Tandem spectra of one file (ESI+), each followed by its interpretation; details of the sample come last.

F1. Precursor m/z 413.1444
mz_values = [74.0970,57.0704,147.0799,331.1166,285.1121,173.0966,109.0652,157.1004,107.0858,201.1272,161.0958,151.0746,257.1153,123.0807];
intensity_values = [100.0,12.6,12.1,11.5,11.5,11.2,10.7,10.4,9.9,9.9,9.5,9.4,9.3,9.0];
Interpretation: The ion is C19H25O10+. A better scan would help confirm this. Some main peaks are unassigned, so the spectrum may be mixed. Retention 239 s.

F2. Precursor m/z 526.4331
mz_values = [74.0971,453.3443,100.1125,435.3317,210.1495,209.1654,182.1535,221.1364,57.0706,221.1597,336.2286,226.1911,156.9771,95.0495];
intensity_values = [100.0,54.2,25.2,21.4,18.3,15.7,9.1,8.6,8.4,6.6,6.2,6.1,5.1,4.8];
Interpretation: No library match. Formula: undetermined. By mass alone: 100.1125 C6H14N+, 74.0971 C4H12N+. Retention 245 s.

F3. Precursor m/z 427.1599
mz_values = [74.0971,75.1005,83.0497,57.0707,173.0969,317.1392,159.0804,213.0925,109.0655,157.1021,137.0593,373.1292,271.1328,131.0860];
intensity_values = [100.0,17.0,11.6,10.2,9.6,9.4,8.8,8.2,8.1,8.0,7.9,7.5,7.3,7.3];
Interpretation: Ion formula probably C20H27O10+. This ion alone may not settle the call. Some main peaks are unassigned, so the spectrum may be mixed. Retention 245 s.

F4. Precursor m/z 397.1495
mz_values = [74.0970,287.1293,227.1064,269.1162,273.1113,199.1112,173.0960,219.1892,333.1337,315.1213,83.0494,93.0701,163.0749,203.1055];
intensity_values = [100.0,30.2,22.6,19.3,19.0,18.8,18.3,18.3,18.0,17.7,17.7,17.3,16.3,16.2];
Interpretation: Ion C19H25O9+, likely [M+H]+ of C19H24O9; structure open. A better scan would help confirm this. Confidence 0.91. Retention 246 s.
Peaks:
- 333.1337 = C18H21O6+ loss of CH2O2 + H2O
- 287.1293 = C17H19O4+
- 227.1064 = C15H15O2+
- 173.0960 = C12H13O+
- 93.0701 = C7H9+
- 83.0494 = C5H7O+

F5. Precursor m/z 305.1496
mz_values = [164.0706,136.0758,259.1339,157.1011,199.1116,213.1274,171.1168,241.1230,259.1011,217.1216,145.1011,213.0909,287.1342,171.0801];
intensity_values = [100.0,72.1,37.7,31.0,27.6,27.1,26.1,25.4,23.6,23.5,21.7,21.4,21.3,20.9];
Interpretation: Ion formula probably C16H21N2O4+. The call may need more than this one scan. Confidence 0.79. Retention 250 s.
Peaks:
- 213.1274 = C15H17O+ loss of CH4N2O3
- 213.0909 = C14H13O2+ loss of C2H8N2O2
- 199.1116 = C14H15O+
- 171.1168 = C13H15+
- 171.0801 = C12H11O+
- 164.0706 = C9H10NO2+
- 157.1011 = C12H13+
- 145.1011 = C11H13+
- 136.0758 = C8H10NO+

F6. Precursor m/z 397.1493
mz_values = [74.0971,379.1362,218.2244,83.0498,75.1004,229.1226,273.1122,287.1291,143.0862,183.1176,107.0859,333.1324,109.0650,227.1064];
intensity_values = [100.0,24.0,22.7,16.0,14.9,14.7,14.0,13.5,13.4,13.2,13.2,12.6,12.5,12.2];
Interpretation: Ion formula probably C19H25O9+. Confidence 0.63. Retention 270 s.
Peaks:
- 287.1291 = C17H19O4+
- 273.1122 = C16H17O4+
- 229.1226 = C15H17O2+
- 227.1064 = C15H15O2+
- 183.1176 = C14H15+
- 143.0862 = C11H11+
- 109.0650 = C7H9O+
- 107.0859 = C8H11+
- 83.0498 = C5H7O+

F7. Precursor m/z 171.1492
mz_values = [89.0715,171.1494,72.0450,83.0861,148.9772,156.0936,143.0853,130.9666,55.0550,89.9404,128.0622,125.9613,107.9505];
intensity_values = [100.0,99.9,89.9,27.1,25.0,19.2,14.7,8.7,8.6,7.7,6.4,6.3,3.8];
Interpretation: [M+H]+ of C9H18N2O; best candidate, uncertain: 3-Cyclohexyl-1,1-dimethylurea, CN(C)C(=O)NC1CCCCC1. Confidence 0.55. Retention 272 s.
Peaks:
- 171.1494 = C9H19N2O+ (precursor)
- 89.0715 = C3H9N2O+ loss of C6H10
- 83.0861 = C6H11+ loss of C3H8N2O
- 72.0450 = C3H6NO+ loss of C6H13N
- 55.0550 = C4H7+
Structure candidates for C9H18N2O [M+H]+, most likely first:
- 3-Cyclohexyl-1,1-dimethylurea, CN(C)C(=O)NC1CCCCC1, p=0.55
- not listed, p=0.45

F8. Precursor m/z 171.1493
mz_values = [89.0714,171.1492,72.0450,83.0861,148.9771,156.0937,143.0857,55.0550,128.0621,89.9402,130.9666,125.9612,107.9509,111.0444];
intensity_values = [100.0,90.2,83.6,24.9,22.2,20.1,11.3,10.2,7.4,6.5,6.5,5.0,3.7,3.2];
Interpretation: [M+H]+ of C9H18N2O; best candidate, uncertain: 3-Cyclohexyl-1,1-dimethylurea, CN(C)C(=O)NC1CCCCC1. Confidence 0.55. Retention 279 s.
Peaks:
- 171.1492 = C9H19N2O+ (precursor)
- 89.0714 = C3H9N2O+ loss of C6H10
- 83.0861 = C6H11+ loss of C3H8N2O
- 72.0450 = C3H6NO+ loss of C6H13N
- 55.0550 = C4H7+
Structure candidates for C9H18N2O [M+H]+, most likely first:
- 3-Cyclohexyl-1,1-dimethylurea, CN(C)C(=O)NC1CCCCC1, p=0.55
- not listed, p=0.45

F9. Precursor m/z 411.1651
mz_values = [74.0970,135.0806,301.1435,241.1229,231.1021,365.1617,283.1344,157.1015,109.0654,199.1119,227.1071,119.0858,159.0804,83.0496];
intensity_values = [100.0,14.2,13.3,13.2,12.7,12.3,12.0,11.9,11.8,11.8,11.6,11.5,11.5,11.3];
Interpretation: Ion formula probably C20H27O9+. Confidence 0.84. Retention 279 s.
Peaks:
- 365.1617 = C19H25O7+ loss of CH2O2
- 301.1435 = C18H21O4+
- 283.1344 = C18H19O3+
- 241.1229 = C16H17O2+
- 231.1021 = C14H15O3+
- 227.1071 = C15H15O2+
- 199.1119 = C14H15O+
- 159.0804 = C11H11O+
- 157.1015 = C12H13+
- 135.0806 = C9H11O+
- 119.0858 = C9H11+
- 109.0654 = C7H9O+
- 83.0496 = C5H7O+

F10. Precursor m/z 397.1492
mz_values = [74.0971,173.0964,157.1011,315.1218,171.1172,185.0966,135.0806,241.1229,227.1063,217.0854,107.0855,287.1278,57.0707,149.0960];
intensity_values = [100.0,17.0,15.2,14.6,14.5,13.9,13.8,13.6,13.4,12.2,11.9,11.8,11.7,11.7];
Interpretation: Ion C19H25O9+, likely [M+H]+ of C19H24O9; structure open. Confidence 0.93. Retention 283 s.
Peaks:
- 287.1278 = C17H19O4+
- 241.1229 = C16H17O2+
- 185.0966 = C13H13O+
- 173.0964 = C12H13O+
- 171.1172 = C13H15+
- 157.1011 = C12H13+
- 149.0960 = C10H13O+
- 135.0806 = C9H11O+
- 107.0855 = C8H11+
- 57.0707 = C4H9+

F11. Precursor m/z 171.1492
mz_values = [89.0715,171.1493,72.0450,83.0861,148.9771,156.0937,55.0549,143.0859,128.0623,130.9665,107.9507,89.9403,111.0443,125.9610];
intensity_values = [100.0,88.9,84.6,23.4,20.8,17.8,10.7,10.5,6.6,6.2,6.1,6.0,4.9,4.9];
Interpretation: [M+H]+ of C9H18N2O; best candidate, uncertain: 3-Cyclohexyl-1,1-dimethylurea, CN(C)C(=O)NC1CCCCC1. Confidence 0.55. Retention 290 s.
Peaks:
- 171.1493 = C9H19N2O+ (precursor)
- 89.0715 = C3H9N2O+ loss of C6H10
- 83.0861 = C6H11+ loss of C3H8N2O
- 72.0450 = C3H6NO+ loss of C6H13N
- 55.0549 = C4H7+
Structure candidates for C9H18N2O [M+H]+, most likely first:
- 3-Cyclohexyl-1,1-dimethylurea, CN(C)C(=O)NC1CCCCC1, p=0.55
- not listed, p=0.45

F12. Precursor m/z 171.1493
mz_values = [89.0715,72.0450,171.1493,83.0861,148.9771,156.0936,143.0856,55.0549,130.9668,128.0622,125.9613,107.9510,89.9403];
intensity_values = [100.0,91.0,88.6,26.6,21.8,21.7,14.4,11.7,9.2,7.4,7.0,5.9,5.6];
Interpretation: [M+H]+ of C9H18N2O; best candidate, uncertain: 3-Cyclohexyl-1,1-dimethylurea, CN(C)C(=O)NC1CCCCC1. Confidence 0.55. Retention 298 s.
Peaks:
- 171.1493 = C9H19N2O+ (precursor)
- 89.0715 = C3H9N2O+ loss of C6H10
- 83.0861 = C6H11+ loss of C3H8N2O
- 72.0450 = C3H6NO+ loss of C6H13N
- 55.0549 = C4H7+
Structure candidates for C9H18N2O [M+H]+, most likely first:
- 3-Cyclohexyl-1,1-dimethylurea, CN(C)C(=O)NC1CCCCC1, p=0.55
- not listed, p=0.45

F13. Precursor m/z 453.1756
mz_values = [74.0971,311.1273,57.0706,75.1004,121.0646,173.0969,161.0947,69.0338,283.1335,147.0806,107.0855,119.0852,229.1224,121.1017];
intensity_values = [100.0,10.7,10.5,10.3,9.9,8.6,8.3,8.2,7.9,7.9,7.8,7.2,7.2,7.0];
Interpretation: Ion formula probably C22H29O10+. A better scan would help confirm this. Some main peaks are unassigned, so the spectrum may be mixed. Retention 298 s.

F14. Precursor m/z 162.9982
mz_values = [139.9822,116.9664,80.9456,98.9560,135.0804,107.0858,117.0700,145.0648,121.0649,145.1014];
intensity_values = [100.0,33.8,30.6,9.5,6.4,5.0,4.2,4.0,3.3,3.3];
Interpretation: Likely inorganic or metal-containing ion. A better scan would help confirm this. Confidence 0.78. Retention 300 s.

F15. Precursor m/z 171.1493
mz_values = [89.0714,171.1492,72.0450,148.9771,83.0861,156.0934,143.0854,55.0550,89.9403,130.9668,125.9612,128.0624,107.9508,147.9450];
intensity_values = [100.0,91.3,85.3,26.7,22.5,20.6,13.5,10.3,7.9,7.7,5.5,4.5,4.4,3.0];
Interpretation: [M+H]+ of C9H18N2O; best candidate, uncertain: 3-Cyclohexyl-1,1-dimethylurea, CN(C)C(=O)NC1CCCCC1. Confidence 0.55. Retention 306 s.
Peaks:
- 171.1492 = C9H19N2O+ (precursor)
- 89.0714 = C3H9N2O+ loss of C6H10
- 83.0861 = C6H11+ loss of C3H8N2O
- 72.0450 = C3H6NO+ loss of C6H13N
- 55.0550 = C4H7+
Structure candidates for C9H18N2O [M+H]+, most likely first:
- 3-Cyclohexyl-1,1-dimethylurea, CN(C)C(=O)NC1CCCCC1, p=0.55
- not listed, p=0.45

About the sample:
Source given for the study: environmental samples
MS platform: Q Exactive HF
Preparation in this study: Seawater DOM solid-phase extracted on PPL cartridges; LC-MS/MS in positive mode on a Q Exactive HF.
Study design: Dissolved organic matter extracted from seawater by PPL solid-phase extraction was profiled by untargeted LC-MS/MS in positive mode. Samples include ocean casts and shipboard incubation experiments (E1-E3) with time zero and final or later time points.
This injection: extract: PPL solid-phase extraction; material: seawater dissolved organic matter; setting: incubation experiment E2; method: LC-MS/MS positive mode, Q Exactive HF
Project: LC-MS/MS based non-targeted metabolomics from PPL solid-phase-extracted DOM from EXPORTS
